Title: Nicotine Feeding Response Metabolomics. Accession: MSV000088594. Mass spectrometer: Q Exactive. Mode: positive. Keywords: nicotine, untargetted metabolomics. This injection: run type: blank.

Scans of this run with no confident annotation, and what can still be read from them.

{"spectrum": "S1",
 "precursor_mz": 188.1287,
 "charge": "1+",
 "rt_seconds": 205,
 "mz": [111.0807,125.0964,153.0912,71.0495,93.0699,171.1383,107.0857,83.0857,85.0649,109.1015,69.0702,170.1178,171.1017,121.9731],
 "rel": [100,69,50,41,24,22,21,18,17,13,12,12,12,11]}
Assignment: Ion C9H18NO3+, likely [M+NH4]+ of C9H14O3; structure open. (p = 0.89).
Fragment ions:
- 69.0702 C5H9+
- 71.0495 C4H7O+
- 83.0857 C6H11+
- 85.0649 C5H9O+
- 93.0699 C7H9+ (loss of C2H9NO3)
- 107.0857 C8H11+ (loss of CH7NO3)
- 109.1015 C8H13+ (loss of CH5NO3)
- 111.0807 C7H11O+ (loss of C2H7NO2)
- 125.0964 C8H13O+ (loss of CH5NO2)
- 153.0912 C9H13O2+ (loss of H2O + NH3)
- 170.1178 C9H16NO2+ (loss of H2O)
- 171.1017 C9H15O3+ (loss of NH3)

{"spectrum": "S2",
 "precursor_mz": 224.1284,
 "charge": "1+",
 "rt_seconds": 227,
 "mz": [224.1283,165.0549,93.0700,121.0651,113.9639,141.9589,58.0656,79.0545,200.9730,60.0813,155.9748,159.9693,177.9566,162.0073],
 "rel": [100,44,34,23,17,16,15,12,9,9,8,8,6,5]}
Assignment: Ion formula C12H18NO3+; adduct and structure open. This scan alone may not settle the call. (p = 0.97).
Fragment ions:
- 58.0656 C3H8N+
- 60.0813 C3H10N+
- 79.0545 C6H7+
- 93.0700 C7H9+
- 121.0651 C8H9O+
- 165.0549 C9H9O3+ (loss of C3H9N)
- 224.1283 C12H18NO3+ precursor

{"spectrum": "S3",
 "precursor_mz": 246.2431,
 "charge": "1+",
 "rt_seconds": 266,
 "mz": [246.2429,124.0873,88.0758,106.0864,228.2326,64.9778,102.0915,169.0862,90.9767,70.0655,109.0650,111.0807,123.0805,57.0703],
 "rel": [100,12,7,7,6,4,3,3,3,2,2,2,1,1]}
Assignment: Ion formula C14H32NO2+; adduct and structure open. Likely class: Fatty Acyls. (p = 1.00).
Fragment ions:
- 57.0703 C4H9+
- 111.0807 C7H11O+
- 228.2326 C14H30NO+ (loss of H2O)
- 246.2429 C14H32NO2+ precursor

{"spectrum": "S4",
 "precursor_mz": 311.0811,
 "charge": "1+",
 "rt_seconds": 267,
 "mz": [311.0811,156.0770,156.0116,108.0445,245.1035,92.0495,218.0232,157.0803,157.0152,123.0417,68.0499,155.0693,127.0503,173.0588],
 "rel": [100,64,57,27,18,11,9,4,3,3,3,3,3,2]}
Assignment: [M+H]+ of C12H14N4O4S, probably Sulfadimethoxine, COc1cc(NS(=O)(=O)c2ccc(N)cc2)nc(OC)n1. Likely class: Benzene and substituted derivatives. (p = 0.79).
Chance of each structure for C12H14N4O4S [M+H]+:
- Sulfadimethoxine, COc1cc(NS(=O)(=O)c2ccc(N)cc2)nc(OC)n1, p=0.79
- sulphamoprine, COc1cc(OC)nc(NS(=O)(=O)c2ccc(N)cc2)n1, p=0.09
- Sulfadoxine, COc1ncnc(NS(=O)(=O)c2ccc(N)cc2)c1OC, p=0.05
- other, p=0.07
Fragment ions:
- 68.0499 C4H6N+
- 92.0495 C6H6N+ (*c1ccc(N)cc1)
- 108.0445 C6H6NO+
- 123.0417 C2H7N2O4+
- 156.0116 C6H6NO2S+ (*S(=O)(=O)c1ccc(N)cc1)
- 156.0770 C6H10N3O2+ (*Nc1cc(OC)nc(OC)n1)
- 218.0232 C6H8N3O4S+ (*S(=O)(=O)Nc1cc(OC)nc(OC)n1)
- 245.1035 C12H13N4O2+ (loss of H2O2S)
- 311.0811 C12H15N4O4S+ precursor

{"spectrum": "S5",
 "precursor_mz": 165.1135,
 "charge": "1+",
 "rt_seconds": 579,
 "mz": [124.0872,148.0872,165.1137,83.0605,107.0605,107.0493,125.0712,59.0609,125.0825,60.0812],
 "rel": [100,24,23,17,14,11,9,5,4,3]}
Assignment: Best ion formula, uncertain: C8H13N4+. This scan alone may not settle the call. (p = 0.83).
Fragment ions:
- 59.0609 C2H7N2+
- 83.0605 C4H7N2+ (loss of C4H6N2)
- 107.0605 C6H7N2+ (loss of C2H6N2)
- 124.0872 C6H10N3+ (loss of C2H3N)
- 125.0825 C5H9N4+ (loss of C3H4)
- 148.0872 C8H10N3+ (loss of NH3)
- 165.1137 C8H13N4+ precursor

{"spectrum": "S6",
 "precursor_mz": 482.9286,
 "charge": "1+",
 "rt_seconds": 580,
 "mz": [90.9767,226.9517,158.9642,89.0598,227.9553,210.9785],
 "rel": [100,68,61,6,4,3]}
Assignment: Reads as inorganic or metal-containing ion. (p = 0.80)

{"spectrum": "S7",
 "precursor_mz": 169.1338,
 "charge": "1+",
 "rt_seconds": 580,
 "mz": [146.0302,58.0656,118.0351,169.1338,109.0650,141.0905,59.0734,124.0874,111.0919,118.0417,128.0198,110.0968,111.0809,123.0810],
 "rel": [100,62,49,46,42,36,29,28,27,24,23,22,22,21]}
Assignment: Ion C9H17N2O+, likely [M+H]+ of C9H16N2O; structure open. This scan alone may not settle the call. (p = 0.75).
Fragment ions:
- 58.0656 C3H8N+
- 109.0650 C7H9O+ (loss of C2H8N2)
- 110.0968 C7H12N+ (loss of C2H5NO)
- 111.0809 C7H11O+ (loss of C2H6N2)
- 111.0919 C6H11N2+ (loss of C3H6O)
- 123.0810 C8H11O+ (loss of CH6N2)
- 169.1338 C9H17N2O+ precursor

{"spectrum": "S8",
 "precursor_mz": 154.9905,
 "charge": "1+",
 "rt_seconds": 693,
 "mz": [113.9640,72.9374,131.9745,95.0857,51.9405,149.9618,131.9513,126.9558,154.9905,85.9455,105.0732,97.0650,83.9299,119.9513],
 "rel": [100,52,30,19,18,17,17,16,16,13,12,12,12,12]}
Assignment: Reads as inorganic or metal-containing ion. (p = 0.80)
